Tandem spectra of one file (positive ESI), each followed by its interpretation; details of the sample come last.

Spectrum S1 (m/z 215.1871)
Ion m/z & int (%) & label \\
84.9597 & 3 &  \\
85.0644 & 1 &  \\
86.0966 & 9 & C5H12N+ (loss of C5H11N3O) \\
114.1025 & 19 & C5H12N3+ (loss of C5H11NO) \\
115.0867 & 10 & C5H11N2O+ (loss of C5H12N2) \\
116.0706 & 69 &  \\
118.9414 & 2 &  \\
131.1294 & 1 &  \\
155.1543 & 18 & C9H19N2+ (loss of CH4N2O) \\
156.1384 & 62 & C9H18NO+ (loss of CH5N3) \\
173.1649 & 5 & C9H21N2O+ (loss of CH2N2) \\
198.1602 & 48 & C10H20N3O+ (loss of NH3) \\
215.1868 & 100 & C10H23N4O+ precursor \\
Interpretation: C10H23N4O+; most likely C10H22N4O as [M+H]+. No structure assigned. Estimated probability 0.94. Elutes at 0.6 min.
Structure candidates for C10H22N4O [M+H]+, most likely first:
- CC(C)CC(=O)NCCCCNC(=N)N (in silico), p=0.10
- N-[4-(diaminomethylideneamino)butyl]pentanamide, CCCCC(=O)NCCCCNC(=N)N (in silico), p=0.03
- other, p=0.87

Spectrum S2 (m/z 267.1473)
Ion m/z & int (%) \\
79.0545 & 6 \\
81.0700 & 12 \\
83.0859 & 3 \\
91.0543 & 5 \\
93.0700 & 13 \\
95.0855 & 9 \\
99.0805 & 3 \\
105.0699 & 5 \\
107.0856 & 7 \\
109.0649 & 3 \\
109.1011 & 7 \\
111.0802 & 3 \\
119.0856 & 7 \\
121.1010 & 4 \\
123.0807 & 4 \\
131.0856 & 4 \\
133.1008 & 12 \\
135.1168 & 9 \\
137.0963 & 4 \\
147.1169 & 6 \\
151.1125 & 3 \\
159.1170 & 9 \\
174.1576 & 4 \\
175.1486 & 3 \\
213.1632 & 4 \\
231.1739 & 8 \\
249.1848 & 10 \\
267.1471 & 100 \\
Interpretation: Fragments with one fitting formula: 159.1170 C12H15+, 151.1125 C10H15O+, 147.1169 C11H15+, 137.0963 C9H13O+, 135.1168 C10H15+, 133.1008 C10H13+, 131.0856 C10H11+, 123.0807 C8H11O+, 121.1010 C9H13+, 119.0856 C9H11+, 109.1011 C8H13+, 109.0649 C7H9O+, 107.0856 C8H11+, 105.0699 C8H9+, 99.0805 C6H11O+, 95.0855 C7H11+, 93.0700 C7H9+, 91.0543 C7H7+, 83.0859 C6H11+, 81.0700 C6H9+, 79.0545 C6H7+. No formula scored well. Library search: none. Elutes at 3.8 min.

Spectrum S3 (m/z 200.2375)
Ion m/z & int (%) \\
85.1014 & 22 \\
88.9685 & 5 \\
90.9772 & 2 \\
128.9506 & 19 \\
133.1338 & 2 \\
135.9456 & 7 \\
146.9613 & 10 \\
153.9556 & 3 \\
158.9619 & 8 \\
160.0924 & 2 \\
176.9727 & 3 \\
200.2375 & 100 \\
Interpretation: The ion is C13H30N+. This scan alone may not settle the call. Elutes at 4.3 min.

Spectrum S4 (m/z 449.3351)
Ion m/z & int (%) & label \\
147.1175 & 4 & C11H15+ \\
151.0842 & 81 & C6H12N2NaO+ \\
160.0834 & 5 &  \\
286.9807 & 4 &  \\
292.8747 & 5 &  \\
418.2939 & 20 & C23H41NNaO4+ (loss of CH5N) \\
431.3248 & 54 & C24H44N2NaO3+ (loss of H2O) \\
441.1048 & 4 &  \\
449.3347 & 100 & C24H46N2NaO4+ precursor \\
Interpretation: Best ion formula, uncertain: C24H46N2NaO4+. Estimated probability 0.71. Elutes at 4.5 min.
Structure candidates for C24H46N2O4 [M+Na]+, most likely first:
- NCCCCC(NCCCCCCCCC=CCCCCCCCC(=O)O)C(=O)O, p=0.11
- other, p=0.89

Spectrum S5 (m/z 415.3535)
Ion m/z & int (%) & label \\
84.0809 & 27 & C5H10N+ \\
111.0917 & 4 &  \\
112.0756 & 3 &  \\
116.0707 & 23 & C5H10NO2+ \\
119.0856 & 4 &  \\
129.1022 & 100 & C6H13N2O+ \\
130.0863 & 3 &  \\
147.1128 & 13 & C6H15N2O2+ \\
155.0815 & 5 & C7H11N2O2+ \\
158.0810 & 3 &  \\
361.3217 & 3 &  \\
366.3001 & 2 &  \\
379.3320 & 6 & C23H43N2O2+ (loss of 2 H2O) \\
384.3100 & 2 &  \\
397.3425 & 9 & C23H45N2O3+ (loss of H2O) \\
415.3531 & 50 & C23H47N2O4+ precursor \\
Interpretation: C23H47N2O4+; most likely C23H46N2O4 as [M+H]+. No structure assigned. Likely class: Carboxylic acids and derivatives. Estimated probability 0.95. Elutes at 4.5 min.
Structure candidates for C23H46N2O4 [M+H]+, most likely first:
- CCCCCCCCCCCCCCC(O)CC(=O)NC(CCCCN)C(=O)O, p=0.30
- other, p=0.70

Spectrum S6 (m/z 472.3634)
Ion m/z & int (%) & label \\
147.0517 & 7 &  \\
195.0538 & 5 &  \\
210.0226 & 6 &  \\
236.1497 & 100 & C10H22NO5+ \\
282.1780 & 7 &  \\
454.3524 & 30 & C26H48NO5+ (loss of H2O) \\
472.3640 & 56 & C26H50NO6+ precursor \\
Interpretation: Best ion formula, uncertain: C26H50NO6+. Estimated probability 0.78. Elutes at 4.8 min.

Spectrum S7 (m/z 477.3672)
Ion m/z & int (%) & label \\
151.0845 & 91 & C6H12N2NaO+ \\
367.7893 & 4 &  \\
446.3242 & 22 & C25H45NNaO4+ (loss of CH5N) \\
459.3550 & 53 & C26H48N2NaO3+ (loss of H2O) \\
477.3673 & 100 & C26H50N2NaO4+ precursor \\
Interpretation: Best ion formula, uncertain: C26H50N2NaO4+. Estimated probability 0.89. Elutes at 4.9 min.

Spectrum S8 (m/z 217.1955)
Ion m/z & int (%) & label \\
79.0542 & 13 & C6H7+ (loss of C10H18) \\
80.9482 & 65 &  \\
83.9298 & 11 &  \\
90.9768 & 26 &  \\
91.0542 & 49 & C7H7+ (loss of C9H18) \\
95.0857 & 18 & C7H11+ (loss of C9H14) \\
105.0698 & 16 & C8H9+ (loss of C8H16) \\
119.0858 & 28 & C9H11+ (loss of C7H14) \\
121.1010 & 17 & C9H13+ (loss of C7H12) \\
133.1016 & 50 & C10H13+ (loss of C6H12) \\
135.1170 & 19 & C10H15+ (loss of C6H10) \\
142.0479 & 12 &  \\
147.1169 & 51 & C11H15+ (loss of C5H10) \\
147.1930 & 13 &  \\
155.0908 & 19 &  \\
161.1332 & 28 & C12H17+ (loss of C4H8) \\
162.1088 & 12 &  \\
164.0955 & 39 &  \\
173.1013 & 49 &  \\
178.8654 & 11 &  \\
182.1065 & 20 &  \\
217.1959 & 100 & C16H25+ precursor \\
Interpretation: Best ion formula, uncertain: C16H25+. Estimated probability 0.78. Elutes at 5.1 min.

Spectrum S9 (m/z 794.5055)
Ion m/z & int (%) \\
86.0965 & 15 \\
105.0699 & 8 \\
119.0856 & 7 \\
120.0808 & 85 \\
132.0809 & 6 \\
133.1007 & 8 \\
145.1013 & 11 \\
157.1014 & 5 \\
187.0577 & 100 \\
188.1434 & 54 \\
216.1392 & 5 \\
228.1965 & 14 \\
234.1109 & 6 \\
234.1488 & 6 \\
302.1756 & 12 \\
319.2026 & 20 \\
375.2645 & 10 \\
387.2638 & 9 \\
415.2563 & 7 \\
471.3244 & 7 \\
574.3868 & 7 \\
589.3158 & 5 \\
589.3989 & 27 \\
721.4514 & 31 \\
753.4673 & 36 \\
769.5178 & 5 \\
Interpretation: Fragments with one fitting formula: 157.1014 C12H13+, 145.1013 C11H13+, 133.1007 C10H13+, 132.0809 C9H10N+, 120.0808 C8H10N+, 119.0856 C9H11+, 105.0699 C8H9+, 86.0965 C5H12N+. No formula scored well. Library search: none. Elutes at 6.9 min.

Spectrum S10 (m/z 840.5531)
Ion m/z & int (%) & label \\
86.0967 & 7 & C5H12N+ \\
103.0537 & 2 &  \\
120.0809 & 100 & C8H10N+ \\
135.0760 & 3 &  \\
158.1181 & 4 & C8H16NO2+ \\
165.0180 & 2 &  \\
180.1027 & 5 & C10H14NO2+ \\
195.0228 & 2 &  \\
220.0341 & 3 &  \\
220.2128 & 3 &  \\
223.2644 & 2 &  \\
266.2452 & 3 &  \\
284.2589 & 15 & C17H34NO2+ \\
333.1791 & 5 &  \\
431.3273 & 41 & C26H43N2O3+ \\
502.3119 & 3 &  \\
616.4374 & 6 & C40H58NO4+ \\
772.4398 & 4 &  \\
Interpretation: Best ion formula, uncertain: C46H74N5O9+. Estimated probability 0.71. Elutes at 7.1 min.

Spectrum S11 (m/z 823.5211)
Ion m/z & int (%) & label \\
86.0965 & 7 & C5H12N+ \\
120.0809 & 100 & C8H10N+ \\
150.0926 & 5 &  \\
192.8425 & 5 &  \\
227.0063 & 6 &  \\
284.2592 & 14 & C17H34NO2+ \\
426.5025 & 5 &  \\
431.3286 & 46 & C26H43N2O3+ \\
432.7724 & 6 &  \\
498.0991 & 5 &  \\
517.1982 & 5 &  \\
519.3318 & 5 &  \\
612.2141 & 6 &  \\
788.2447 & 5 &  \\
Interpretation: Best ion formula, uncertain: C46H71N4O9+. Another ion of the same compound would help confirm this. Estimated probability 0.69. Elutes at 7.1 min.

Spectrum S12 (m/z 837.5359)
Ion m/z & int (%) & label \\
83.8998 & 4 &  \\
86.0965 & 8 & C5H12N+ \\
120.0809 & 100 & C8H10N+ \\
164.1245 & 4 &  \\
180.1017 & 6 & C10H14NO2+ \\
199.0497 & 3 &  \\
234.1128 & 12 & C13H16NO3+ \\
284.2590 & 18 & C17H34NO2+ \\
311.1071 & 4 &  \\
319.2018 & 79 & C18H27N2O3+ \\
347.1971 & 7 & C19H27N2O4+ \\
543.9854 & 4 &  \\
778.0399 & 5 &  \\
Interpretation: Best ion formula, uncertain: C47H73N4O9+. Estimated probability 0.58. Elutes at 7.8 min.

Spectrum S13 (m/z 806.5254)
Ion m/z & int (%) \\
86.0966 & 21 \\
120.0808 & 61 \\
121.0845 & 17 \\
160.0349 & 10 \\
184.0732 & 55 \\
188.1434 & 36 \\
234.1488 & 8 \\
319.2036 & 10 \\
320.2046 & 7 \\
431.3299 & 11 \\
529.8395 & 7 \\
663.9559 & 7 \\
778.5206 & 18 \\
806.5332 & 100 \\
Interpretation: Fragments with one fitting formula: 120.0808 C8H10N+, 86.0966 C5H12N+. No formula scored well. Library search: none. Elutes at 8.8 min.

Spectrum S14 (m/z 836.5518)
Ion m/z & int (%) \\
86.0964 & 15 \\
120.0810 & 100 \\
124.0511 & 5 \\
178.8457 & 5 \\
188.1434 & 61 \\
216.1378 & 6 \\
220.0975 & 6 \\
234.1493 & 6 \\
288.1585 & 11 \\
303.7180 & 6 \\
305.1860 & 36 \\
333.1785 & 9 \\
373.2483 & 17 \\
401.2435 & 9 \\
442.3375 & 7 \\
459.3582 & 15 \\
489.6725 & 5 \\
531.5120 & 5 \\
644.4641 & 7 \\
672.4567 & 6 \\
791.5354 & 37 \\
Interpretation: Fragments with one fitting formula: 120.0810 C8H10N+, 86.0964 C5H12N+. No formula scored well. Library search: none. Elutes at 9.2 min.

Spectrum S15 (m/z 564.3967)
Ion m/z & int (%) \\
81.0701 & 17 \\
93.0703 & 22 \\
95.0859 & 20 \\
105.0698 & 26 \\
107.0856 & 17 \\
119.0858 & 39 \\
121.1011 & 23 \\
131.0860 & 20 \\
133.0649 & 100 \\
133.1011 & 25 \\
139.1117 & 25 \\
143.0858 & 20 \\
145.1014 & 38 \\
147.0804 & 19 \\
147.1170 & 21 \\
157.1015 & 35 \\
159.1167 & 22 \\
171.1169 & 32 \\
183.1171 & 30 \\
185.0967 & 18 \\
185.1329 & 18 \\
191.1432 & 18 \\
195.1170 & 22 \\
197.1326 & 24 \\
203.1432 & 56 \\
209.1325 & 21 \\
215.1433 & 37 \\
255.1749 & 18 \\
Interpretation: Fragments with one fitting formula: 171.1169 C13H15+, 159.1167 C12H15+, 157.1015 C12H13+, 147.1170 C11H15+, 145.1014 C11H13+, 143.0858 C11H11+, 133.1011 C10H13+, 131.0860 C10H11+, 121.1011 C9H13+, 119.0858 C9H11+, 107.0856 C8H11+, 105.0698 C8H9+, 95.0859 C7H11+, 93.0703 C7H9+, 81.0701 C6H9+. No formula scored well. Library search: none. Elutes at 10.0 min.

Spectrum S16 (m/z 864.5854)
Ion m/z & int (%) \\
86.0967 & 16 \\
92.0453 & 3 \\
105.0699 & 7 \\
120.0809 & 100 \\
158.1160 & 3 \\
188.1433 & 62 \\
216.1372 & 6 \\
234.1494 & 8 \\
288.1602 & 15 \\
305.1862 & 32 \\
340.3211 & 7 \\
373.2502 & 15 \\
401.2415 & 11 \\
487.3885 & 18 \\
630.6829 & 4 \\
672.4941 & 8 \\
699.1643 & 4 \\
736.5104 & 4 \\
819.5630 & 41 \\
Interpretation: Neutral losses: CH3NO to 819.5630. Fragments with one fitting formula: 120.0809 C8H10N+, 105.0699 C8H9+, 86.0967 C5H12N+. No formula scored well. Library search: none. Elutes at 10.0 min.

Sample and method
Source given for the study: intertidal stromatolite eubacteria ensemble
Mass spectrometer: Q Exactive
Preparation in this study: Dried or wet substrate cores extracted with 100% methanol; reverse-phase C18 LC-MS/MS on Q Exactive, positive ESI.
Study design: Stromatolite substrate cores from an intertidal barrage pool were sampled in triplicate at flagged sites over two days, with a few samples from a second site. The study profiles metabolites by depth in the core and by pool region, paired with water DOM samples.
Sample metadata: material: stromatolite substrate core; extract: methanol (100%); time: day 2; setting: Middle of pool; method: C18 reverse phase, positive ESI, Q Exactive; core depth: bottom
Dataset: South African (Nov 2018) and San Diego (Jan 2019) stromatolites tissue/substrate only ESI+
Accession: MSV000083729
